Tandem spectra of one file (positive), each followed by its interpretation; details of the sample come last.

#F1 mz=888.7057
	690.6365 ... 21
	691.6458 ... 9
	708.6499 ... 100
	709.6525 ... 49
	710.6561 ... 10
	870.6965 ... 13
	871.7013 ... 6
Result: Likely the lipid HexCer 44:1;O5 (C50H97NO11, [M+H]+). Confidence 0.81. Retention time: 17.0 min.
Fragment ions: 690.6365 C44H84NO4+; 708.6499 C44H86NO5+; 870.6965 C50H96NO10+

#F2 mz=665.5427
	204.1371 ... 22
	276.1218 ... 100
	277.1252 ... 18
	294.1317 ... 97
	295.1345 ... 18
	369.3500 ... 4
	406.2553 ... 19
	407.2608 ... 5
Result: Tentative composition C39H73N2O6+. Confidence 0.51. Retention time: 17.3 min.
Fragment ions: 204.1371 C13H18NO+; 276.1218 C15H18NO4+; 294.1317 C15H20NO5+

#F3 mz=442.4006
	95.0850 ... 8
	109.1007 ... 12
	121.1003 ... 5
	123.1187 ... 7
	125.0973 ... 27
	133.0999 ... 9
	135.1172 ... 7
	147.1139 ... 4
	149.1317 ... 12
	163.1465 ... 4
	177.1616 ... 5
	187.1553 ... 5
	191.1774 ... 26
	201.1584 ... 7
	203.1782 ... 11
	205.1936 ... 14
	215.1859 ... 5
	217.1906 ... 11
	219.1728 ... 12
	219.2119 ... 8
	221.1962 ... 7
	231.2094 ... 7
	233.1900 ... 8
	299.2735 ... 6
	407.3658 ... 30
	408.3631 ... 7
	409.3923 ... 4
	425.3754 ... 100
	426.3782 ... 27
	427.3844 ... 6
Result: Ion C30H52NO+, likely [M+NH4]+ of C30H48O; structure open. A better scan would help confirm this. Confidence 0.84. Retention time: 16.9 min.
Fragment ions: 95.0850 C7H11+; 109.1007 C8H13+; 121.1003 C9H13+; 125.0973 C8H13O+; 133.0999 C10H13+; 135.1172 C10H15+; 149.1317 C11H17+; 163.1465 C12H19+; 177.1616 C13H21+; 191.1774 C14H23+; 203.1782 C15H23+; 205.1936 C15H25+; 219.1728 C15H23O+; 219.2119 C16H27+; 231.2094 C17H27+; 233.1900 C16H25O+; 299.2735 C22H35+; 407.3658 C30H47+; 408.3631 C29H46N+; 425.3754 C30H49O+

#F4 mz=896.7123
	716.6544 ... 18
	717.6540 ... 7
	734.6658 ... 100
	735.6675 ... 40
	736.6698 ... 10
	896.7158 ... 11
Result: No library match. No confident formula. Mass differences fit C6H10O5 to 734.6658, C6H12O6 to 716.6544. Retention time: 17.0 min.

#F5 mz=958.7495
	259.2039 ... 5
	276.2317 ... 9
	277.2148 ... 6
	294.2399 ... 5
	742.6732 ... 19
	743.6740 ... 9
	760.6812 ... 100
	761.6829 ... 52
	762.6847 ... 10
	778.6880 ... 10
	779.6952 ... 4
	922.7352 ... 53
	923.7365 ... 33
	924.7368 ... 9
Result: Tentative composition C54H104NO12+. This ion alone may not settle the call. Confidence 0.65. Retention time: 16.9 min.
Fragment ions: 259.2039 C18H27O+; 276.2317 C18H30NO+; 277.2148 C18H29O2+; 294.2399 C18H32NO2+; 760.6812 C48H90NO5+; 778.6880 C48H92NO6+; 779.6952 C52H91O4+; 922.7352 C54H100NO10+

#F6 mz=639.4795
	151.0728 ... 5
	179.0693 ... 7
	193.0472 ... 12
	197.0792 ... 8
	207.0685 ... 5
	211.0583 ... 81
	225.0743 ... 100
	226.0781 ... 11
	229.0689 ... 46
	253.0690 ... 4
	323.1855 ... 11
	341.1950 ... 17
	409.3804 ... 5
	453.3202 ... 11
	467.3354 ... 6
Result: Tentative composition C37H67O8+. This ion alone may not settle the call. Confidence 0.52. Retention time: 16.7 min.
Fragment ions: 179.0693 C10H11O3+; 193.0472 C10H9O4+; 197.0792 C10H13O4+; 211.0583 C10H11O5+; 225.0743 C11H13O5+; 229.0689 C10H13O6+; 253.0690 C12H13O6+; 323.1855 C18H27O5+; 341.1950 C18H29O6+; 453.3202 C26H45O6+; 467.3354 C27H47O6+

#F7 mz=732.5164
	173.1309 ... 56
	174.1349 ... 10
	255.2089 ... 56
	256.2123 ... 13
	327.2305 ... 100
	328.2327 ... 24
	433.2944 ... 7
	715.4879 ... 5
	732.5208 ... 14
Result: [M+NH4]+ of C46H66O6; best candidate, uncertain: CC(C)c1ccc2c(c1)CCC1C(C)(C(=O)OCCOCCOCCOC(=O)C3(C)CCCC4(C)c5ccc(C(C)C)cc5CCC34)CCCC21C. Confidence 0.61. Retention time: 16.7 min.
Fragment ions: 173.1309 C13H17+; 255.2089 C19H27+; 327.2305 C22H31O2+; 433.2944 C26H41O5+; 715.4879 C46H67O6+; 732.5208 C46H70NO6+ (precursor)
Candidates for C46H66O6 [M+NH4]+, with the chance of each: CC(C)c1ccc2c(c1)CCC1C(C)(C(=O)OCCOCCOCCOC(=O)C3(C)CCCC4(C)c5ccc(C(C)C)cc5CCC34)CCCC21C: 61%; other: 39%

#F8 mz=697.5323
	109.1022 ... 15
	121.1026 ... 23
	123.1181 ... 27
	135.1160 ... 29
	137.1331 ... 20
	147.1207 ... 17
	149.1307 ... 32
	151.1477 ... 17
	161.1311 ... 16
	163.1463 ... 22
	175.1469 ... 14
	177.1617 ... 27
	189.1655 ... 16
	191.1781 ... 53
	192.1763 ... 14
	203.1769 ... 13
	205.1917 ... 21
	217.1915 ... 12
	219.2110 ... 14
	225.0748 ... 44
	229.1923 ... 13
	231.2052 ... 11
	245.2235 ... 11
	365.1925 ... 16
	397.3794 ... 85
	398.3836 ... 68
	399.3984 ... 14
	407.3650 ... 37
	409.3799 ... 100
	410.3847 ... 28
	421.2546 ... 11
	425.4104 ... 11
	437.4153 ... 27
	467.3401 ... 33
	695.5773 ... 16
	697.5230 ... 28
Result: Tentative composition C39H73N2O8+. This ion alone may not settle the call. Confidence 0.77. Retention time: 16.7 min.
Fragment ions: 109.1022 C8H13+; 121.1026 C9H13+; 123.1181 C9H15+; 135.1160 C10H15+; 137.1331 C10H17+; 149.1307 C11H17+; 151.1477 C11H19+; 161.1311 C12H17+; 163.1463 C12H19+; 175.1469 C13H19+; 177.1617 C13H21+; 189.1655 C14H21+; 191.1781 C14H23+; 192.1763 C13H22N+; 205.1917 C10H25N2O2+; 217.1915 C11H25N2O2+; 219.2110 C16H27+; 225.0748 C11H13O5+; 231.2052 C12H27N2O2+; 407.3650 C25H47N2O2+; 409.3799 C25H49N2O2+; 421.2546 C19H37N2O8+; 467.3401 C27H47O6+

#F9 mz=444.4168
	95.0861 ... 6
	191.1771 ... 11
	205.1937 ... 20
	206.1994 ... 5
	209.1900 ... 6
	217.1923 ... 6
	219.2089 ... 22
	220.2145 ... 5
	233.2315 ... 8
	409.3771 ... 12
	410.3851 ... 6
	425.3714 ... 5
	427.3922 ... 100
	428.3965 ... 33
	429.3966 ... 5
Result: Ion C30H54NO+, likely [M+NH4]+ of C30H50O; structure open. A better scan would help confirm this. Confidence 0.85. Retention time: 17.2 min.
Fragment ions: 95.0861 C7H11+; 191.1771 C14H23+; 205.1937 C15H25+; 209.1900 C14H25O+; 217.1923 C16H25+; 219.2089 C16H27+; 427.3922 C30H51O+

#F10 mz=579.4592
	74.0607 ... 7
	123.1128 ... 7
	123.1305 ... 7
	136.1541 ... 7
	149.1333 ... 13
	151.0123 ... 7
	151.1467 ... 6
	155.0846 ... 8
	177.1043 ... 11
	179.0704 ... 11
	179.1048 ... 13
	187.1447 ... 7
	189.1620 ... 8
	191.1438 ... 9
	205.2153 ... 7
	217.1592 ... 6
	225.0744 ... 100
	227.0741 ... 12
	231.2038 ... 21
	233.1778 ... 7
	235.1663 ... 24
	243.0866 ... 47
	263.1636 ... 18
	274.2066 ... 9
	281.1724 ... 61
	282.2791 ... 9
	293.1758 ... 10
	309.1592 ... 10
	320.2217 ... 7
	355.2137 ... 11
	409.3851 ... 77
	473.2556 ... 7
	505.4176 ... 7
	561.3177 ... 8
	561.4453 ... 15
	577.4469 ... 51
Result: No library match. No confident formula. Mass differences fit H2O to 561.4453. Fragments with one fitting formula: 149.1333 C11H17+, 74.0607 C3H8NO+. Retention time: 16.9 min.

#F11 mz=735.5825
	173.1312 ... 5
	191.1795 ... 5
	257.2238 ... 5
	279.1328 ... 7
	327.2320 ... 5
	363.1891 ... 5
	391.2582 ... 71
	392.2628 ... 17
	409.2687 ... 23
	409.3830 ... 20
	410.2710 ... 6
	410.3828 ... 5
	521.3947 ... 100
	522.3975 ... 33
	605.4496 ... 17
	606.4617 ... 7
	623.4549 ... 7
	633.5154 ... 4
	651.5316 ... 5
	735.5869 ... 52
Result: Tentative composition C43H79N2O7+. Confidence 0.70. Retention time: 17.4 min.
Fragment ions: 173.1312 C13H17+; 191.1795 C14H23+; 279.1328 C14H19N2O4+; 327.2320 C22H31O2+; 409.2687 C22H37N2O5+; 409.3830 C30H49+; 521.3947 C30H53N2O5+; 605.4496 C35H61N2O6+; 623.4549 C35H63N2O7+; 633.5154 C38H69N2O5+; 735.5869 C43H79N2O7+ (precursor)

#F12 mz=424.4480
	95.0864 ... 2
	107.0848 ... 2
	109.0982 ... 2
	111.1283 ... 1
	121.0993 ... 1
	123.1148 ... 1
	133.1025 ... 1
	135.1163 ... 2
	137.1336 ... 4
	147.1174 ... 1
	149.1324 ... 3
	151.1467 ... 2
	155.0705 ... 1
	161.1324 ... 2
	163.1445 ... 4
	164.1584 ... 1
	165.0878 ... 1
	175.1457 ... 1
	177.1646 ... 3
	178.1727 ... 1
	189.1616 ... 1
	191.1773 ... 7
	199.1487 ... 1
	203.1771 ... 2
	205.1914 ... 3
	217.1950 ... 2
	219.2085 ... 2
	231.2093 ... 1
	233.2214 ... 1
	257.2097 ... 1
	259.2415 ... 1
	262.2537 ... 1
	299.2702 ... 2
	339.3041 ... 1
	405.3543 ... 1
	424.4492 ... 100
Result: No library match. No confident formula. Fragments with one fitting formula: 137.1336 C10H17+, 95.0864 C7H11+. Retention time: 17.3 min.

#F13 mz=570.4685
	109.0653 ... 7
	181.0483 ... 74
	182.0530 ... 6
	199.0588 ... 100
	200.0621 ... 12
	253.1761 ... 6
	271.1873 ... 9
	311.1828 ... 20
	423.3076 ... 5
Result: Ion C33H64NO6+, likely [M+NH4]+ of C33H60O6; structure open. Confidence 0.83. Retention time: 17.1 min.
Fragment ions: 109.0653 C7H9O+; 181.0483 C9H9O4+; 199.0588 C9H11O5+; 271.1873 C15H27O4+; 311.1828 C17H27O5+
Candidates for C33H60O6 [M+NH4]+, with the chance of each: tris(2-ethylhexyl) cyclohexane-1,2,4-tricarboxylate, CCCCC(CC)COC(=O)C1CCC(C(=O)OCC(CC)CCCC)C(C(=O)OCC(CC)CCCC)C1: 16%; tris(2-ethylhexyl) cyclohexane-1,2,3-tricarboxylate, CCCCC(CC)COC(=O)C1CCCC(C(=O)OCC(CC)CCCC)C1C(=O)OCC(CC)CCCC: 9%; tris(2-ethylhexyl) cyclohexane-1,3,5-tricarboxylate, CCCCC(CC)COC(=O)C1CC(C(=O)OCC(CC)CCCC)CC(C(=O)OCC(CC)CCCC)C1: 7%; trioctyl cyclohexane-1,3,5-tricarboxylate, CCCCCCCCOC(=O)C1CC(C(=O)OCCCCCCCC)CC(C(=O)OCCCCCCCC)C1: 6%; tris(6-methylheptyl) cyclohexane-1,2,3-tricarboxylate, CC(C)CCCCCOC(=O)C1CCCC(C(=O)OCCCCCC(C)C)C1C(=O)OCCCCCC(C)C: 5%; other: 57%

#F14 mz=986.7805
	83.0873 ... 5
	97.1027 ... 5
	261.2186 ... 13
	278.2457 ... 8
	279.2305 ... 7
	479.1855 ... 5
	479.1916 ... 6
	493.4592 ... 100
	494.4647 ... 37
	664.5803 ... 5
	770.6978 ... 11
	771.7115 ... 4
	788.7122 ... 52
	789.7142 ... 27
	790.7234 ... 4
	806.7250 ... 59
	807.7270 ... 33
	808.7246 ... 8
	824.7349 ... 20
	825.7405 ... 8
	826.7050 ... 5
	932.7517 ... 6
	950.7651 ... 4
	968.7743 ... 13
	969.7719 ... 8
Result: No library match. No confident formula. Mass differences fit H2O to 968.7743. Fragments with one fitting formula: 97.1027 C7H13+. Retention time: 17.0 min.

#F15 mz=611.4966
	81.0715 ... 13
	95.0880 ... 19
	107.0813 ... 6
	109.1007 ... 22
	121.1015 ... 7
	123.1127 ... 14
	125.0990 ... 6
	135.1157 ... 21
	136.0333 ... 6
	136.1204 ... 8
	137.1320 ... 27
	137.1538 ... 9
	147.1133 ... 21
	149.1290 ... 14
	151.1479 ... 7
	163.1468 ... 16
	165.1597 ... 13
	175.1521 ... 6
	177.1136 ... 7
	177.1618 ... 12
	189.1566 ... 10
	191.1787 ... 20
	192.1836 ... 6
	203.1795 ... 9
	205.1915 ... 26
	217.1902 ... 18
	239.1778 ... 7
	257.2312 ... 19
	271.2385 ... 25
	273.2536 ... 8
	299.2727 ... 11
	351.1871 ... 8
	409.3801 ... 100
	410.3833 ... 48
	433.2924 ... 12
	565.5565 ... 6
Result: Tentative composition C35H67N2O6+. This ion alone may not settle the call. Confidence 0.51. Retention time: 17.1 min.
Fragment ions: 81.0715 C6H9+; 107.0813 C3H11N2O2+; 109.1007 C8H13+; 121.1015 C9H13+; 135.1157 C10H15+; 137.1320 C10H17+; 147.1133 C6H15N2O2+; 149.1290 C6H17N2O2+; 151.1479 C11H19+; 163.1468 C12H19+; 177.1618 C13H21+; 191.1787 C14H23+; 203.1795 C15H23+; 205.1915 C10H25N2O2+; 217.1902 C11H25N2O2+; 239.1778 C18H23+; 273.2536 C15H33N2O2+; 299.2727 C22H35+; 409.3801 C25H49N2O2+

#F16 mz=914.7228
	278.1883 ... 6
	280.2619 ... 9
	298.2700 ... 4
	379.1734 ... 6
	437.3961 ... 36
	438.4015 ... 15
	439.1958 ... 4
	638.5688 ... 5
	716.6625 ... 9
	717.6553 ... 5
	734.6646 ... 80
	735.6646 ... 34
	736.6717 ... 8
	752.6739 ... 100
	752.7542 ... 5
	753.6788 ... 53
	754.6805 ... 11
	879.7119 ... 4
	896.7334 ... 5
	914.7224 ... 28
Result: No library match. No confident formula. Mass differences fit C6H10O5 to 752.6739, C6H12O6 to 734.6646. Retention time: 16.9 min.

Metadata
Sample origin: Euphorbia fiherenensis
Mass spectrometer: Maxis II q-TOF
Preparation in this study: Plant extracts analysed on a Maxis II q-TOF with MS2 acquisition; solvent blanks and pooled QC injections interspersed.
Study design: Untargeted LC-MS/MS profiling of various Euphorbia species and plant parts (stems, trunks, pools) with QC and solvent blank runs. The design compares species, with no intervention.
Material: trunk
Project: Various plant parts
Tags: Euphorbia, LC-MS
Accession: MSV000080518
